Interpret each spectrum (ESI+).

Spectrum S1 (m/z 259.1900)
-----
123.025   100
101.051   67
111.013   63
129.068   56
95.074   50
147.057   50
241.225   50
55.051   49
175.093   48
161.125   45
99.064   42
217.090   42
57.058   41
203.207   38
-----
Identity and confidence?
No confident formula. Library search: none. It comes off at 3383 s.

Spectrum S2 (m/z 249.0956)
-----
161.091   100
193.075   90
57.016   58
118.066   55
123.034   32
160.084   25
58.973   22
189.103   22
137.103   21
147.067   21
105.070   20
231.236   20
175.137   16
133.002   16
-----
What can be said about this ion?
No confident formula. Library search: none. It comes off at 3386 s.

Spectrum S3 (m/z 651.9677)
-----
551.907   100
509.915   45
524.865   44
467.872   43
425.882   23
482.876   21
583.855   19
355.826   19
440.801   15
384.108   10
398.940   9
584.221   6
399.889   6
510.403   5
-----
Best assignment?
Reads as inorganic or metal-containing ion. Confidence 0.65. It comes off at 3382 s.

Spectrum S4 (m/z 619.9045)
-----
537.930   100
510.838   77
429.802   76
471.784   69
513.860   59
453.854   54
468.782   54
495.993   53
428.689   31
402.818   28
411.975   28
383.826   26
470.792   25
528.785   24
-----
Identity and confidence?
Reads as inorganic or metal-containing ion. Confidence 0.65. It comes off at 3384 s.

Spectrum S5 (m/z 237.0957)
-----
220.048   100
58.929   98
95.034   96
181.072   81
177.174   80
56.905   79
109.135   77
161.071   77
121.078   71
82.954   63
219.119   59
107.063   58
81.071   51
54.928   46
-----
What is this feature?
No confident formula. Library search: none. It comes off at 3387 s.

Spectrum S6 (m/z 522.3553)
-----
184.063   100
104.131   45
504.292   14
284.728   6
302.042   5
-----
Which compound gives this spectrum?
Best ion formula, uncertain: C26H53NO7P+. A better scan would help confirm this. It comes off at 3384 s.

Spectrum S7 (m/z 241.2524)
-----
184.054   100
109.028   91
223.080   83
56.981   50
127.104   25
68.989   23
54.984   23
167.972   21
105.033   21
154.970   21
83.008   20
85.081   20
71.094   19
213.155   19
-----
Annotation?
No confident formula. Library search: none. It comes off at 3388 s.

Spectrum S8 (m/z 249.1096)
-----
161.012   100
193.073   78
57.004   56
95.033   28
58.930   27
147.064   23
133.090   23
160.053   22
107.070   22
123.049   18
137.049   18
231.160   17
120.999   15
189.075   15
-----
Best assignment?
The ion is C12H18NaO4+. This ion alone may not settle the call. Much of the strong signal is not assigned to this ion. It comes off at 3388 s.

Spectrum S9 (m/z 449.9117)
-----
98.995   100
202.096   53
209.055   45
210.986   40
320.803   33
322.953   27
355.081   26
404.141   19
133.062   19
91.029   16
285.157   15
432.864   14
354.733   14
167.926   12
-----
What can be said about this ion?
No confident formula. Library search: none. It comes off at 3389 s.

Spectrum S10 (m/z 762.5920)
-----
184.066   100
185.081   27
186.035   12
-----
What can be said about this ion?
Best ion formula, uncertain: C42H83NO8P+. What was isolated is the M+2 isotope of that ion. It comes off at 3386 s.

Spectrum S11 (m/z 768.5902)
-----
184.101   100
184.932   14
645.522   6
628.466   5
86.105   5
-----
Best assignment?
Probably PC 36:2, C44H84NO8P, as [M+H-H2O]+. Confidence 0.74. It comes off at 3384 s.
Fragment ions: 628.466 = C35H67NO6P+

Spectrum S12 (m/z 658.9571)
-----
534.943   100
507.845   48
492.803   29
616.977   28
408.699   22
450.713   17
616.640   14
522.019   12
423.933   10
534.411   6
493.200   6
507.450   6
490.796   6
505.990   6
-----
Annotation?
Reads as inorganic or metal-containing ion. Confidence 0.65. It comes off at 3383 s.

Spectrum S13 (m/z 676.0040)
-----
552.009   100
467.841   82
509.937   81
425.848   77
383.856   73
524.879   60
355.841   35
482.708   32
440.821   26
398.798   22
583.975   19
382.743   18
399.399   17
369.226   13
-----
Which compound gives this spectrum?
Reads as inorganic or metal-containing ion. Confidence 0.65. It comes off at 3381 s.

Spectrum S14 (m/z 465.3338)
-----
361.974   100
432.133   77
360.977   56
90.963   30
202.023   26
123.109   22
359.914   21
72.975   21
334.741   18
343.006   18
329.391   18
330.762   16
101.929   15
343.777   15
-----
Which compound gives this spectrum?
Best ion formula, uncertain: C26H50KO4+. This ion alone may not settle the call. Much of the strong signal is not assigned to this ion. It comes off at 3384 s.

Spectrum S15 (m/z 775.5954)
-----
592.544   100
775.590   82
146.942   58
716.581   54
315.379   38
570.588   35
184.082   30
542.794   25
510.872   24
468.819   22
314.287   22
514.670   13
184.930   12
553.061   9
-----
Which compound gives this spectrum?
Probably PC 34:2, C42H80NO8P, as [M+NH4]+. It comes off at 3383 s.

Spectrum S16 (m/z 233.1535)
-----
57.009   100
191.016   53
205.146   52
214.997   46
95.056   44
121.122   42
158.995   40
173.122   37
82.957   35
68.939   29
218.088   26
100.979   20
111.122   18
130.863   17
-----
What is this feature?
No confident formula. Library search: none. It comes off at 3389 s.

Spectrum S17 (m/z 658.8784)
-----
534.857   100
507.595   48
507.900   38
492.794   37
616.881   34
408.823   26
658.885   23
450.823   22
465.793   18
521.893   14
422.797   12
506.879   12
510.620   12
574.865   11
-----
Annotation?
Reads as inorganic or metal-containing ion. Confidence 0.65. It comes off at 3385 s.

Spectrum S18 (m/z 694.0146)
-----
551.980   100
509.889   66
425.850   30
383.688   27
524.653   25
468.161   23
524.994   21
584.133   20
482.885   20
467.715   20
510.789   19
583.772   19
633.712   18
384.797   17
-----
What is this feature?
Reads as inorganic or metal-containing ion. Confidence 0.65. It comes off at 3385 s.

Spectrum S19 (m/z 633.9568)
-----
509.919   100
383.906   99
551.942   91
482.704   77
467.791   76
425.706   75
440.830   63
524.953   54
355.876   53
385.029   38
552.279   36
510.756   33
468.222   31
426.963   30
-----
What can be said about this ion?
Reads as inorganic or metal-containing ion. Confidence 0.65. It comes off at 3388 s.

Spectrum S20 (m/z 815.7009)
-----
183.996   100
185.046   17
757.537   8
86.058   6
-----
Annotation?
Best ion formula, uncertain: C47H96N2O6P+. It comes off at 3384 s.

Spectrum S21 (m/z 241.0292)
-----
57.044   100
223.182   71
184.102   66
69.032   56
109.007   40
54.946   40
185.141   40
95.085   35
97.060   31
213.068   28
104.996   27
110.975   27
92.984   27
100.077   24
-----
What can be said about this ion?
No confident formula. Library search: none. It comes off at 3386 s.

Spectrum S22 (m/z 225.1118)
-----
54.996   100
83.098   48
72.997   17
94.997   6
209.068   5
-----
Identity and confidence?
The ion is C12H17O4+. A better scan would help confirm this. Much of the strong signal is not assigned to this ion. It comes off at 3383 s.

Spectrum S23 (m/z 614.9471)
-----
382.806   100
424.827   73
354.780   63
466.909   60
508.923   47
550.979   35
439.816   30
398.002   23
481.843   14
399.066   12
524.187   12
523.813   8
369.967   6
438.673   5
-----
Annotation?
Reads as inorganic or metal-containing ion. Confidence 0.65. It comes off at 3381 s.

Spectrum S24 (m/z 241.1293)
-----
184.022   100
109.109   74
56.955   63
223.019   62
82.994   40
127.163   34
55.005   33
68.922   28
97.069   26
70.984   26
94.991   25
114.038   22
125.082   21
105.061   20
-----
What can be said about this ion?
No confident formula. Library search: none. It comes off at 3387 s.

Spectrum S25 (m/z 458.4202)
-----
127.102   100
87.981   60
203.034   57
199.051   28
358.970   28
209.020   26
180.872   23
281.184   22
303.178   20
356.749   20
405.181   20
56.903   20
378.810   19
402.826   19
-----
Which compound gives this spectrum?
Best ion formula, uncertain: C27H56NO4+. Much of the strong signal is not assigned to this ion. It comes off at 3384 s.

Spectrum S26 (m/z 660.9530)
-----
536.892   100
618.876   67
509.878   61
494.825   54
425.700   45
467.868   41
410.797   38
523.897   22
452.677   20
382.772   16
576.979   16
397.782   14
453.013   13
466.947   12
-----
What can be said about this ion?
Reads as inorganic or metal-containing ion. Confidence 0.65. It comes off at 3388 s.

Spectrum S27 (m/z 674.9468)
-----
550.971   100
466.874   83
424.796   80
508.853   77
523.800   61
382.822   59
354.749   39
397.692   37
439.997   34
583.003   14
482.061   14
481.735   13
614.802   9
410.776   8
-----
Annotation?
Reads as inorganic or metal-containing ion. Confidence 0.65. It comes off at 3383 s.

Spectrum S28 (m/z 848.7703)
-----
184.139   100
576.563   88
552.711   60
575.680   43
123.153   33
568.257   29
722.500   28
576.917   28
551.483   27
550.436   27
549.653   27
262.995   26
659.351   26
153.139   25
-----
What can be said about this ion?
Best ion formula, uncertain: C53H102NO6+. Much of the strong signal is not assigned to this ion. It comes off at 3381 s.

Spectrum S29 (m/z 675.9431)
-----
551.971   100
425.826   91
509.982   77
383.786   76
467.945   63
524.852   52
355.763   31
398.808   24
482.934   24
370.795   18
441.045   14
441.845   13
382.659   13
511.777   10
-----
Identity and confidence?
Reads as inorganic or metal-containing ion. Confidence 0.65. It comes off at 3382 s.

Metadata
Sample origin: Homo sapiens
MS platform: Orbitrap Eclipse
Method: MS/MS in quadrupole linear ion trap
Material: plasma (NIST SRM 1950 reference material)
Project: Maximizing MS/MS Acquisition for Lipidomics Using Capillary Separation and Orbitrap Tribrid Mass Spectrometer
